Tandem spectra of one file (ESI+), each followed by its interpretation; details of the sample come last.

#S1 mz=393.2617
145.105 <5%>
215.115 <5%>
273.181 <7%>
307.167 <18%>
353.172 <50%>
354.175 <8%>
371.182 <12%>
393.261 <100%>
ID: Tentative composition C21H38NaO5+. This ion alone may not settle the call. Observed at 402 s.

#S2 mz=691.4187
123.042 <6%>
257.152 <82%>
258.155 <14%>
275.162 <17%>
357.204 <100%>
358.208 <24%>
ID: Tentative composition C40H60NaO8+. Likely class: Prenol lipids. Observed at 423 s.
Fragment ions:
  357.204 C20H30NaO4+
  275.162 C15H24NaO3+
  257.152 C15H22NaO2+
  123.042 C5H8NaO2+

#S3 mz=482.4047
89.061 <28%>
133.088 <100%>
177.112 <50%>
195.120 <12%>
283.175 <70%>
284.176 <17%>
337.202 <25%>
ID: Ion formula C25H56NO7+; adduct and structure open. A better scan would help confirm this. Observed at 488 s.

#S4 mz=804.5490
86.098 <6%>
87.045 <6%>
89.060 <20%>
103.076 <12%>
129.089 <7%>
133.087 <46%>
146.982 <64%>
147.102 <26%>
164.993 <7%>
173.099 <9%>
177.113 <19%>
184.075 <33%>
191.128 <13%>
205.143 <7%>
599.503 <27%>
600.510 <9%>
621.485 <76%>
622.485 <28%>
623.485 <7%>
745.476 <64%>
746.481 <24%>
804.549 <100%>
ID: Tentative composition C44H80NNaO8P+. Observed at 571 s.
Fragment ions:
  804.549 C44H80NNaO8P+ precursor
  600.510 C33H72NNaO4P+
  205.143 C10H21O4+
  191.128 C9H19O4+
  164.993 C2H7NaO5P+
  147.102 C7H15O3+
  146.982 C2H5NaO4P+
  103.076 C5H11O2+
  87.045 C4H7O2+

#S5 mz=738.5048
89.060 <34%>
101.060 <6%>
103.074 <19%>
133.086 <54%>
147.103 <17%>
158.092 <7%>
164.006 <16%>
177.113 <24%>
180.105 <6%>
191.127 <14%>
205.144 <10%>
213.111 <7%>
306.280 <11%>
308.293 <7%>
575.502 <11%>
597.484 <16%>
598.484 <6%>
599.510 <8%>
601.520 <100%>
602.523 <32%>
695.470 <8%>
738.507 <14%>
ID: C39H74NNaO8P+; most likely C39H74NO8P as [M+Na]+. No structure assigned. Likely class: Glycerophospholipids. A better scan would help confirm this. Observed at 571 s.
Fragment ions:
  738.507 C39H74NNaO8P+ precursor
  601.520 C37H70NaO4+
  597.484 C37H66NaO4+
  575.502 C35H68NaO4+
  308.293 C18H39NNaO+
  306.280 C20H36NO+
  213.111 C9H18NaO4+
  205.144 C10H21O4+
  101.060 C5H9O2+

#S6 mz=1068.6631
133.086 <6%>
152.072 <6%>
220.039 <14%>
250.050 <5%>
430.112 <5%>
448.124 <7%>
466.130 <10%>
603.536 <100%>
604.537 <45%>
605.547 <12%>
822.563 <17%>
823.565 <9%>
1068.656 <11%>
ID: C53H99NO18P+; most likely C53H98NO18P as [M+H]+. No structure assigned. Observed at 575 s.
Fragment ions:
  1068.656 C53H99NO18P+ precursor
  603.536 C39H71O4+
  466.130 C28H20NO6+
  430.112 C14H25NO12P+
  250.050 C15H8NO3+
  152.072 C8H10NO2+
  133.086 C6H13O3+
Ranked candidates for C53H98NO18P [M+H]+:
  CCCCCCCCC=CCCCCCCCC(=O)OCC(COP(=O)(O)OCCNCC1(O)OCC(O)C(OC2OC(CO)C(O)C(O)C2O)C1O)OC(=O)CCCCCCCC=CCCCCCCCC (in silico), p=0.13
  something else, p=0.87

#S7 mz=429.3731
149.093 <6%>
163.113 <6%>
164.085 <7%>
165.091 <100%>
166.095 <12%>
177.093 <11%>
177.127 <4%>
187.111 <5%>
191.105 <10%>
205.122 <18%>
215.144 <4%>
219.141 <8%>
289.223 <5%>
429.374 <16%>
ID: Ion formula C29H49O2+; adduct and structure open. Likely class: Prenol lipids. A better scan would help confirm this. Observed at 596 s.
Fragment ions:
  429.374 C29H49O2+ precursor
  215.144 C15H19O+
  165.091 C10H13O2+
  163.113 C11H15O+
Ranked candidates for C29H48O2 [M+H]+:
  C=C(C)CCCC(C)CCCC(C)CCCC1(C)CCc2c(C)c(O)c(C)c(C)c2O1, p=0.30
  C=C(C)C(CCC(C)CCCC(C)C)CCC1(C)CCc2c(C)c(O)c(C)c(C)c2O1, p=0.03
  something else, p=0.67

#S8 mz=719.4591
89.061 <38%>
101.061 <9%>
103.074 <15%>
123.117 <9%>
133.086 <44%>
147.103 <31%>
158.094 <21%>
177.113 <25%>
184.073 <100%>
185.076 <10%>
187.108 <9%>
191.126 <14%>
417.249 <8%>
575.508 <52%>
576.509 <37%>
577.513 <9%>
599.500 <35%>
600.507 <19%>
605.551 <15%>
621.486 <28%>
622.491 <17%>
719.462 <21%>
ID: Fragments with one fitting formula: 147.103 C7H15O3+, 123.117 C9H15+. Observed at 618 s.

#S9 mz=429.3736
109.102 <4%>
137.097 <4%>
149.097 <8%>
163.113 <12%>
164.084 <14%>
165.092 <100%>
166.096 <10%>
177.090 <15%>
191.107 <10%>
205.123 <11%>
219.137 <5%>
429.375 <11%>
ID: C29H49O2+; most likely C29H48O2 as [M+H]+. No structure assigned. Likely class: Prenol lipids. Observed at 627 s.
Fragment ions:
  429.375 C29H49O2+ precursor
  205.123 C13H17O2+
  191.107 C12H15O2+
  165.092 C10H13O2+
  164.084 C10H12O2+•
  163.113 C11H15O+
  149.097 C10H13O+
  137.097 C9H13O+
  109.102 C8H13+
Ranked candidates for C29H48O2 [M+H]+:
  C=C(C)CCCC(C)CCCC(C)CCCC1(C)CCc2c(C)c(O)c(C)c(C)c2O1, p=0.30
  C=C(C)C(CCC(C)CCCC(C)C)CCC1(C)CCc2c(C)c(O)c(C)c(C)c2O1, p=0.03
  something else, p=0.67

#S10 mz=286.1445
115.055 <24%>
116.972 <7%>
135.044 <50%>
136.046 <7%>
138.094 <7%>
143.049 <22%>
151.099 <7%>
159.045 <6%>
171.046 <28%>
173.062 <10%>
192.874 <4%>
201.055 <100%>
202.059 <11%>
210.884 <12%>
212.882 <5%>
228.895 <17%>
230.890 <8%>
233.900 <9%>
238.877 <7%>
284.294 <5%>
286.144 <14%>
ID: Ion formula C17H20NO3+; adduct and structure open. Likely class: Benzodioxoles. A better scan would help confirm this. Observed at 652 s.
Fragment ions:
  286.144 C17H20NO3+ precursor
  201.055 C12H9O3+
  159.045 C10H7O2+
  143.049 C10H7O+
  135.044 C8H7O2+
  115.055 C9H7+

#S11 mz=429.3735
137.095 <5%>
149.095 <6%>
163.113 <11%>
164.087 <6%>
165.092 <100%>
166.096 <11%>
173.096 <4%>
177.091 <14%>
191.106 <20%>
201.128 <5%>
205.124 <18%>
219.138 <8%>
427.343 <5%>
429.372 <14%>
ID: Ion formula C29H49O2+; adduct and structure open. A better scan would help confirm this. Observed at 658 s.
Fragment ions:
  429.372 C29H49O2+ precursor
  219.138 C14H19O2+
  205.124 C13H17O2+
  201.128 C14H17O+
  177.091 C11H13O2+
  173.096 C12H13O+
  165.092 C10H13O2+
  163.113 C11H15O+
Ranked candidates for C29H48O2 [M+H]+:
  C=C(C)CCCC(C)CCCC(C)CCCC1(C)CCc2c(C)c(O)c(C)c(C)c2O1, p=0.30
  C=C(C)C(CCC(C)CCCC(C)C)CCC1(C)CCc2c(C)c(O)c(C)c(C)c2O1, p=0.03
  something else, p=0.67

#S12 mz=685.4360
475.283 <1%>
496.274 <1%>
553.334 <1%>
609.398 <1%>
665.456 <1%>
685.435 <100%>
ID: Tentative composition C42H63NaO4P+. This ion alone may not settle the call. Observed at 707 s.

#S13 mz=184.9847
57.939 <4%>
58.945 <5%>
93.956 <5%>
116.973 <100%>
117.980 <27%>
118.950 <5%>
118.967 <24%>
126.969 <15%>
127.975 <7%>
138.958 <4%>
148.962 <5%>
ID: Reads as inorganic or metal-containing ion. Observed at 711 s.

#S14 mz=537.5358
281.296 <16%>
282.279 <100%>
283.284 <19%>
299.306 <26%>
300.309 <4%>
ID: [M+H]+ of C34H68N2O2; a weak lead is N-[2-(hexadecanoylamino)ethyl]hexadecanamide, CCCCCCCCCCCCCCCC(=O)NCCNC(=O)CCCCCCCCCCCCCCC or something close to it. Observed at 718 s.
Fragment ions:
  299.306 C18H39N2O+
  282.279 C18H36NO+
  281.296 C18H37N2+
Ranked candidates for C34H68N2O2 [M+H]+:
  N-[2-(hexadecanoylamino)ethyl]hexadecanamide, CCCCCCCCCCCCCCCC(=O)NCCNC(=O)CCCCCCCCCCCCCCC, p=0.66
  something else, p=0.34

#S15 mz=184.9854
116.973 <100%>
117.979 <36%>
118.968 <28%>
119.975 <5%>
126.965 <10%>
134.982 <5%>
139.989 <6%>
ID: Reads as inorganic or metal-containing ion. Observed at 742 s.

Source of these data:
Source given for the study: food metagenome
Acquired on: maXis
Preparation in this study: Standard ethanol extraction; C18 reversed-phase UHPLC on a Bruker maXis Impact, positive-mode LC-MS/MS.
Extract: ethanol
Method: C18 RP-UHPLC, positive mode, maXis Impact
Material: Herb salt, large amount
Dataset: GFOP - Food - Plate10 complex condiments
Keywords: Global FoodOmics, GFOP, food, complex, condiment, metabolome
